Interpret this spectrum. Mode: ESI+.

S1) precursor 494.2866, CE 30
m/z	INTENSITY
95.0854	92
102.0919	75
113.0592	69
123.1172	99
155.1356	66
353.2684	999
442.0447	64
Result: By mass alone: 113.0592 C6H9O2+, 95.0854 C7H11+. Formula: undetermined. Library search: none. The spectrum may be mixed. Observed at 186 s.

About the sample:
Species: Caenorhabditis elegans
Instrument: Thermo Orbitrap ID-X Tribrid
Run details: method: positive mode lipidomics, C18; medium: NGM plates with OP50, 51 mM NaCl; time: day 1 adult; material: whole worms (day 1 adults); genotype: osm-8(dr170) mutant; sample source: C.Elegans tissue
Title: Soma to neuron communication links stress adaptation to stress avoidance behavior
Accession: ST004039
